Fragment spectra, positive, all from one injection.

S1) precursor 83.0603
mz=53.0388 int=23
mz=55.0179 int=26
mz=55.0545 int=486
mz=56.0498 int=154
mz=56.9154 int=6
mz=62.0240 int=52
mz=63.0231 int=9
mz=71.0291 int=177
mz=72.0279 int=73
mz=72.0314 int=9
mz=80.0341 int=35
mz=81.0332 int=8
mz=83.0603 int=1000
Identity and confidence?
Ion formula C4H7N2+; adduct and structure open. This scan alone may not settle the call. Observed at 1.6 min.

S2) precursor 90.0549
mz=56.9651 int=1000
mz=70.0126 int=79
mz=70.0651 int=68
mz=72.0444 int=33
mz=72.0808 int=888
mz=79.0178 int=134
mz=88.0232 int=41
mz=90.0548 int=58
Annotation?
Ion formula C3H8NO2+; adduct and structure open. Much of the strong signal is not assigned to this ion. Observed at 1.6 min.

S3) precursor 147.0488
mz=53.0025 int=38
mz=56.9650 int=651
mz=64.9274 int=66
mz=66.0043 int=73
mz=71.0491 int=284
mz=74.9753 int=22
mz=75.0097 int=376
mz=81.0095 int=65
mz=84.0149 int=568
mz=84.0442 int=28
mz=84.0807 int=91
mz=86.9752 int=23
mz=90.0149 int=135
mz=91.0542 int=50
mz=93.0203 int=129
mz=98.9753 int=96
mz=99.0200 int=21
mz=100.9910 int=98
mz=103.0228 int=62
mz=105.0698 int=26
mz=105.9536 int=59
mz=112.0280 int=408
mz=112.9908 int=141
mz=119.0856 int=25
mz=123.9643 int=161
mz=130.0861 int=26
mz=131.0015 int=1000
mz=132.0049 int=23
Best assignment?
Fragments with one fitting formula: 71.0491 C4H7O+. Observed at 1.6 min.

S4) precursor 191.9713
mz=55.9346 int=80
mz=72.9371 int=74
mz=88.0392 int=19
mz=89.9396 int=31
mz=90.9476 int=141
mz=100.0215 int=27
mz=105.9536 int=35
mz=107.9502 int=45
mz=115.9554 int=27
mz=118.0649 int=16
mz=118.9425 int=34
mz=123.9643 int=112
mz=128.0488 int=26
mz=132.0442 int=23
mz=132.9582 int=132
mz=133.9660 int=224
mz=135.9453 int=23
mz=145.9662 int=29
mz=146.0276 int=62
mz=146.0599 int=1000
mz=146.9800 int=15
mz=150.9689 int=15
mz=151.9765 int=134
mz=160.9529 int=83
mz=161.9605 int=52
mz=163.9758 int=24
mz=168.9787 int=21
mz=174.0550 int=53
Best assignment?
Reads as inorganic or metal-containing ion. Estimated probability 0.80. Observed at 1.6 min.

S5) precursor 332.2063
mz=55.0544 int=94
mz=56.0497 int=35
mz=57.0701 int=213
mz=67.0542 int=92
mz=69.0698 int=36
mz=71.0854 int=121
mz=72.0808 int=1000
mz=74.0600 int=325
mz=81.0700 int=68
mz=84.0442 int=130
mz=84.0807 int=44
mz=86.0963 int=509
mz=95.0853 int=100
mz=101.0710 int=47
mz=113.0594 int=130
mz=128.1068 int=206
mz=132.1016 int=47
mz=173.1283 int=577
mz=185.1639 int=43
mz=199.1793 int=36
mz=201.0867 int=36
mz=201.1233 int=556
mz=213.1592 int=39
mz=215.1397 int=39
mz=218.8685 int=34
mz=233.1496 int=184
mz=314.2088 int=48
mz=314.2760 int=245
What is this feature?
Ion formula probably C16H30NO6+. This spectrum alone may not be enough to confirm it. Estimated probability 0.64. Observed at 1.6 min.
Fragment ions: m/z 55.0544 C4H7+; m/z 57.0701 C4H9+; m/z 67.0542 C5H7+; m/z 71.0854 C5H11+; m/z 72.0808 C4H10N+; m/z 74.0600 C3H8NO+; m/z 81.0700 C6H9+; m/z 84.0442 C4H6NO+; m/z 84.0807 C5H10N+; m/z 86.0963 C5H12N+; m/z 95.0853 C7H11+; m/z 113.0594 C6H9O2+; m/z 128.1068 C7H14NO+; m/z 132.1016 C6H14NO2+

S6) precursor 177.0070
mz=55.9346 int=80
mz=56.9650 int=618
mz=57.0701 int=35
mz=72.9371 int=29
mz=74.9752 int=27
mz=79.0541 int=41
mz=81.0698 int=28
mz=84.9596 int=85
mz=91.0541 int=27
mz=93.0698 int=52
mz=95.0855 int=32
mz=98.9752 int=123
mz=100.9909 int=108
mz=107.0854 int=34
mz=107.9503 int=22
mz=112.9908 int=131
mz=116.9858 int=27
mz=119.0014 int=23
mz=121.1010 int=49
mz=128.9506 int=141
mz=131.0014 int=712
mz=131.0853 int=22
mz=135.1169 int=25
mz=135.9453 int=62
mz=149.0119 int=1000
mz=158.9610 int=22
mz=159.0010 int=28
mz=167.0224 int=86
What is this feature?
Likely calcium adduct ion: CaC4H9O5+. Estimated probability 0.95. Observed at 1.6 min.

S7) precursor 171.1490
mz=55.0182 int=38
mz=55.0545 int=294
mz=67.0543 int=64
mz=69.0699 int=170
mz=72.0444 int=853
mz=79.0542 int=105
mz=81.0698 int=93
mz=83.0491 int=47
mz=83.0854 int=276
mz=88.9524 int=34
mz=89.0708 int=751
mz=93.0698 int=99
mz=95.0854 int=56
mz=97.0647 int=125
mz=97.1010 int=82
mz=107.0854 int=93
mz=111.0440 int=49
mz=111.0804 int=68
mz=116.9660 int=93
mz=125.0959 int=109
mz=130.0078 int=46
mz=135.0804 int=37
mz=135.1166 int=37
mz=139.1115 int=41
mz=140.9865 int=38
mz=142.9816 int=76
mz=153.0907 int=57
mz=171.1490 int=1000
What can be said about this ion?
Likely formula C9H18N2O ([M+H]+, ion C9H19N2O+). Estimated probability 0.85. Observed at 1.6 min.
Fragment ions: m/z 55.0182 C3H3O+; m/z 55.0545 C4H7+; m/z 67.0543 C5H7+; m/z 69.0699 C5H9+; m/z 72.0444 C3H6NO+ (C6H13N lost); m/z 79.0542 C6H7+ (C3H12N2O lost); m/z 81.0698 C6H9+ (C3H10N2O lost); m/z 83.0491 C5H7O+ (C4H12N2 lost); m/z 83.0854 C6H11+ (C3H8N2O lost); m/z 89.0708 C3H9N2O+ (C6H10 lost); m/z 93.0698 C7H9+ (C2H10N2O lost); m/z 95.0854 C7H11+ (C2H8N2O lost); m/z 97.0647 C6H9O+ (C3H10N2 lost); m/z 97.1010 C7H13+ (C2H6N2O lost); m/z 107.0854 C8H11+ (CH8N2O lost); m/z 111.0804 C7H11O+ (C2H8N2 lost); m/z 125.0959 C8H13O+ (CH6N2 lost); m/z 171.1490 precursor
Possible structures for C9H18N2O [M+H]+ (probability): 3-Cyclohexyl-1,1-dimethylurea, CN(C)C(=O)NC1CCCCC1, p=30%; not listed, p=70%

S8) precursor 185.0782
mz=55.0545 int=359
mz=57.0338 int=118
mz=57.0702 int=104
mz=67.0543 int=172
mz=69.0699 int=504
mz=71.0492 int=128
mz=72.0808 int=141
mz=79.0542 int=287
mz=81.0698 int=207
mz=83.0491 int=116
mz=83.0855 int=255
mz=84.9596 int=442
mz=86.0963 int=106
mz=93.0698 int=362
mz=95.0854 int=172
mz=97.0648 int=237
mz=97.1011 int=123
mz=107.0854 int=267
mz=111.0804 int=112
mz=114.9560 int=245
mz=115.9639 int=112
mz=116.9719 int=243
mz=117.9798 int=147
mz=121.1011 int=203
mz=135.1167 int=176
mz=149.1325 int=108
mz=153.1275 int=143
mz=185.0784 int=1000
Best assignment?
Fragments with one fitting formula: 83.0855 C6H11+, 71.0492 C4H7O+, 69.0699 C5H9+, 57.0702 C4H9+, 57.0338 C3H5O+, 55.0545 C4H7+. Observed at 1.6 min.

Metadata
Species: Mus musculus
Acquired on: Q Exactive
Study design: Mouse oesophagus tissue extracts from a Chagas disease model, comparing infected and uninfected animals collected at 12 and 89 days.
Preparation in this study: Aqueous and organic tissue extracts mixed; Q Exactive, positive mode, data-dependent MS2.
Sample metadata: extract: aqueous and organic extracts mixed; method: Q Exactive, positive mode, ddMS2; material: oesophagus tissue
Title: Mice GIMap Oesophagus Positive
MassIVE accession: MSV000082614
